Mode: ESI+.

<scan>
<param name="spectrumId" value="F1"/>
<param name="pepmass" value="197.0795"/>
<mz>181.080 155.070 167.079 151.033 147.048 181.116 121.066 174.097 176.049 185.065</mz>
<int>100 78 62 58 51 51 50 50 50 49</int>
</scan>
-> Neutral losses: C2H2O to 155.070. tR 113 s.

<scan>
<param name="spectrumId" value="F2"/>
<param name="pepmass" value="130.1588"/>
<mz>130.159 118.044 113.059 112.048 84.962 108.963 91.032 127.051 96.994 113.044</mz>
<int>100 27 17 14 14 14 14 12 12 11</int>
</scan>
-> Ion formula probably C8H20N+. A better scan would help confirm this. Some main peaks are unassigned, so the spectrum may be mixed. tR 114 s.

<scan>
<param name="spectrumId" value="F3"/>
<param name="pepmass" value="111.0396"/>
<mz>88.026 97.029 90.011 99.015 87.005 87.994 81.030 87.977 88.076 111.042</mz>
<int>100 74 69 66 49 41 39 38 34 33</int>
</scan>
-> Neutral losses: CH2O to 81.030. tR 115 s.

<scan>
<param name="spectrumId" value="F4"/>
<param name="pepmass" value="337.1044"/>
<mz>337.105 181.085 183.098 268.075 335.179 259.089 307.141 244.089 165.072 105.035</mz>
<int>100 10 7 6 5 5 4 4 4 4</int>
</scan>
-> Ion formula probably C18H18NaO5+. This ion alone may not settle the call. tR 115 s.

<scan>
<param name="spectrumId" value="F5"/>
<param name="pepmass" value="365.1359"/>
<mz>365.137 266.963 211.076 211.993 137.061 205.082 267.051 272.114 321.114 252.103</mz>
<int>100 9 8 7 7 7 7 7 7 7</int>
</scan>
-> Ion formula probably C20H22NaO5+. This ion alone may not settle the call. tR 115 s.

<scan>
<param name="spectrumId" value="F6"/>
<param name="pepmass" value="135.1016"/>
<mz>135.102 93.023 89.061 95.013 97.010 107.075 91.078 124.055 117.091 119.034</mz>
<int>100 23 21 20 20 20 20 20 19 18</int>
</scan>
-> Ion formula probably C6H15O3+. Some main peaks are unassigned, so the spectrum may be mixed. tR 116 s.

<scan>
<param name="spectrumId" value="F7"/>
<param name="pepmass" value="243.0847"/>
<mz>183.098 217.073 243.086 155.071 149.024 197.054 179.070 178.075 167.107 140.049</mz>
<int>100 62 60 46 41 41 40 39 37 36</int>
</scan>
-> Ion formula probably C11H15O6+. A better scan would help confirm this. Some main peaks are unassigned, so the spectrum may be mixed. tR 116 s.

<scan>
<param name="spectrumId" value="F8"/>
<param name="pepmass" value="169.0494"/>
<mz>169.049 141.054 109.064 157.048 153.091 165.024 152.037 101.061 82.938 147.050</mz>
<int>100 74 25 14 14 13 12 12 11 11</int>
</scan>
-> Ion formula probably C8H9O4+. tR 117 s.

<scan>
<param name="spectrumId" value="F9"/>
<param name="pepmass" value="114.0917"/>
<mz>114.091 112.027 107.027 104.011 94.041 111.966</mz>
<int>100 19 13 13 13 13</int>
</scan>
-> Ion formula probably C6H12NO+. tR 117 s.

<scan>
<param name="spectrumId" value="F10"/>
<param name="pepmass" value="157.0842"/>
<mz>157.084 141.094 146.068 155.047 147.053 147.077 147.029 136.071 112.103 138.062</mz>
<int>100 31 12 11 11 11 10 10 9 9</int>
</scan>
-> Ion formula probably C6H14NaO3+. This ion alone may not settle the call. tR 118 s.

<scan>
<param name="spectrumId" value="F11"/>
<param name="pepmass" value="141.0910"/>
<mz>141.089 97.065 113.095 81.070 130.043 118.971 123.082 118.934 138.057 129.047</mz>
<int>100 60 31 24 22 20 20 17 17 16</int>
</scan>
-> Neutral losses: C2H4O2 to 81.070. Small ions: 123.082 C8H11O+, 81.070 C6H9+. tR 118 s.

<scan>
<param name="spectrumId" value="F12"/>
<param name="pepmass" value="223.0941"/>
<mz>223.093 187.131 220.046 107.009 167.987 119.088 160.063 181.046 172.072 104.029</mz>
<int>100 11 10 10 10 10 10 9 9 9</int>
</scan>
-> Ion formula probably C10H16NaO4+. This ion alone may not settle the call. tR 120 s.

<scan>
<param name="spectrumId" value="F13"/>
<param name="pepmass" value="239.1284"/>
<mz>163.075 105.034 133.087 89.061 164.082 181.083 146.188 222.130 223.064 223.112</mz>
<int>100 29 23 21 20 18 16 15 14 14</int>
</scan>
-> Ion formula probably C13H19O4+. tR 120 s.
Assigned peaks: 163.075 C10H11O2+ (C3H8O2 lost) | 133.087 C6H13O3+ (C7H6O lost) | 105.034 C7H5O+ (C6H14O3 lost) | 89.061 C4H9O2+ (C9H10O2 lost)
Candidates for C13H18O4 [M+H]+, with the chance of each: 1-(2-hydroxypropoxy)propan-2-yl benzoate, CC(O)COCC(C)OC(=O)c1ccccc1 29% | 1-(1-hydroxypropan-2-yloxy)propan-2-yl benzoate, CC(CO)OCC(C)OC(=O)c1ccccc1 5% | other 66%

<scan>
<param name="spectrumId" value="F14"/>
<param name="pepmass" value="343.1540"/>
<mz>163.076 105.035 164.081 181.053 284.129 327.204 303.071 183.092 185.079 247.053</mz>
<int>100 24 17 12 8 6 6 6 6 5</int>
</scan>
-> Tentatively Di(propylene glycol) dibenzoate, CC(COCC(C)OC(=O)c1ccccc1)OC(=O)c1ccccc1 (C20H22O5, [M+H]+). tR 122 s.
Assigned peaks: 185.079 C9H13O4+ (C11H10O lost) | 163.076 C10H11O2+ (C10H12O3 lost) | 105.035 C7H5O+
Candidates for C20H22O5 [M+H]+, with the chance of each: Di(propylene glycol) dibenzoate, CC(COCC(C)OC(=O)c1ccccc1)OC(=O)c1ccccc1 54% | 2-(2-benzoyloxypropoxy)propyl benzoate, CC(COC(=O)c1ccccc1)OCC(C)OC(=O)c1ccccc1 10% | 3-(3-benzoyloxypropoxy)propyl benzoate, O=C(OCCCOCCCOC(=O)c1ccccc1)c1ccccc1 6% | other 30%

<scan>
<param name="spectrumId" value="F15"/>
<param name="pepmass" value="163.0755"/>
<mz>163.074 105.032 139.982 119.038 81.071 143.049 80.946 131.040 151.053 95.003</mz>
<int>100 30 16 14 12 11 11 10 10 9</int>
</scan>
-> Ion formula probably C10H11O2+. A better scan would help confirm this. tR 123 s.

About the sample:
Source: Homo sapiens
Acquired on: maXis (Bruker Daltonics maXis series)
Preparation in this study: Stool swab extraction in 96-well plates; C18 reversed-phase LC-MS/MS, positive mode, maXis QTOF.
Study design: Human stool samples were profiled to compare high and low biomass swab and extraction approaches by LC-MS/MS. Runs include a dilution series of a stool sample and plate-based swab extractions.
Run details: material: human stool
Data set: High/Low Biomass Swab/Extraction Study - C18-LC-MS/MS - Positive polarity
